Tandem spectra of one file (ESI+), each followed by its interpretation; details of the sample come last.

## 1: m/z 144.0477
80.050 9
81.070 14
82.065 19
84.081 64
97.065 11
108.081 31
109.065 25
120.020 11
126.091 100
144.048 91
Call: Likely formula C6H9NOS ([M+H]+, ion C6H10NOS+). Retention time: 0.3 min.

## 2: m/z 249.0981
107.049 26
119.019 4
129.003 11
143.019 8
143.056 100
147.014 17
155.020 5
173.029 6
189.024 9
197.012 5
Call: Likely formula C11H12N4O3 ([M+H]+, ion C11H13N4O3+). Retention time: 0.4 min.
Assigned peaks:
m/z 155.020 C4H3N4O3+ (loss of C7H10)
m/z 143.056 C4H7N4O2+
m/z 107.049 C7H7O+

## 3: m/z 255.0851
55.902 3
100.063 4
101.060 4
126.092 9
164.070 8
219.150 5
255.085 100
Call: Tentative composition C11H12N4NaO2+. This ion alone may not settle the call. Retention time: 0.5 min.

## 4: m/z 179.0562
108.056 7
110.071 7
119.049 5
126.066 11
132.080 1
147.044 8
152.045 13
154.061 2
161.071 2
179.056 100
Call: Likely formula C7H6N4O2 ([M+H]+, ion C7H7N4O2+). Retention time: 0.5 min.

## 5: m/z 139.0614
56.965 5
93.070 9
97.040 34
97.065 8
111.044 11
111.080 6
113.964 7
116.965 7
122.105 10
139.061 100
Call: Likely formula C5H6N4O ([M+H]+, ion C5H7N4O+). Retention time: 0.5 min.

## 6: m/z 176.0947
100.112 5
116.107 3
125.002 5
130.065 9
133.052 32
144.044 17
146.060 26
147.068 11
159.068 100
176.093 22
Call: Precursor loses NH3 to 159.068. Low-mass fragments fit 130.065 C9H8N+. No formula scored well. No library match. Retention time: 0.6 min.

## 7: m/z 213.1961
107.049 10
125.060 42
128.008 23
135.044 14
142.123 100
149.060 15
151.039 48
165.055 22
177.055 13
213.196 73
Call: Tentative composition C12H25N2O+. Retention time: 0.7 min.

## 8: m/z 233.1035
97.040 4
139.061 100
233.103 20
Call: Tentative composition C11H13N4O2+. Retention time: 0.8 min.
Assigned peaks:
m/z 233.103 C11H13N4O2+ precursor
m/z 139.061 C5H7N4O+ (loss of C6H6O)

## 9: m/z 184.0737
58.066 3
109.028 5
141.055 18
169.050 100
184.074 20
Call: Low-mass fragments fit 169.050 C8H9O4+, 141.055 C7H9O3+. Formula candidates: C5H15NO4P+ (94% of fragment height). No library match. Retention time: 0.9 min.

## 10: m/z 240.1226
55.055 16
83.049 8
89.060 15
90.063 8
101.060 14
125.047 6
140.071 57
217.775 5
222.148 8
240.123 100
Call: Likely formula C12H17NO4 ([M+H]+, ion C12H18NO4+). This scan alone may not settle the call. Retention time: 0.9 min.
Assigned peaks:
m/z 240.123 C12H18NO4+ precursor
m/z 140.071 C7H10NO2+
m/z 101.060 C5H9O2+
m/z 89.060 C4H9O2+
m/z 83.049 C5H7O+
m/z 55.055 C4H7+

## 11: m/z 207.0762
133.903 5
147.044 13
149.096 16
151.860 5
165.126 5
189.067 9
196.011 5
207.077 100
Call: Tentative composition C10H11N2O3+. This ion alone may not settle the call. Retention time: 1.2 min.

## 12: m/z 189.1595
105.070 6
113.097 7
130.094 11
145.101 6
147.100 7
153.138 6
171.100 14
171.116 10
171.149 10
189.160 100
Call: Tentative composition C9H21N2O2+. This scan alone may not settle the call. Retention time: 1.5 min.

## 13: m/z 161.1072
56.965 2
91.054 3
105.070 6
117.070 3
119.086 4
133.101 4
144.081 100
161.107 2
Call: Tentatively Tryptamine, NCCc1c[nH]c2ccccc12 (C10H12N2, [M+H]+). Class: Indoles and derivatives. Retention time: 1.5 min.
Assigned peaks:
m/z 161.107 C10H13N2+ precursor
m/z 144.081 C10H10N+ (loss of NH3)
m/z 105.070 C8H9+ (loss of C2H4N2)
Structure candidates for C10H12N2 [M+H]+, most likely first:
0.67 Tryptamine, NCCc1c[nH]c2ccccc12
0.33 something else

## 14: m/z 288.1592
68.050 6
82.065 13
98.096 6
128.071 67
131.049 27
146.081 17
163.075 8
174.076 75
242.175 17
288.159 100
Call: Tentative composition C17H22NO3+. Retention time: 2.6 min.
Assigned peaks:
m/z 288.159 C17H22NO3+ precursor
m/z 163.075 C10H11O2+
m/z 146.081 C6H12NO3+
m/z 131.049 C9H7O+
m/z 128.071 C6H10NO2+
m/z 98.096 C6H12N+
m/z 82.065 C5H8N+
m/z 68.050 C4H6N+

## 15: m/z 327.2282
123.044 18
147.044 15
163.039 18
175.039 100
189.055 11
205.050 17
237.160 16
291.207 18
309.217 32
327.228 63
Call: Precursor loses H2O to 309.217, 2 H2O to 291.207. Low-mass fragments fit 123.044 C7H7O2+. No formula scored well. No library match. Retention time: 2.8 min.

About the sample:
Source given for the study: environmental samples
Mass spectrometer: Q Exactive
Preparation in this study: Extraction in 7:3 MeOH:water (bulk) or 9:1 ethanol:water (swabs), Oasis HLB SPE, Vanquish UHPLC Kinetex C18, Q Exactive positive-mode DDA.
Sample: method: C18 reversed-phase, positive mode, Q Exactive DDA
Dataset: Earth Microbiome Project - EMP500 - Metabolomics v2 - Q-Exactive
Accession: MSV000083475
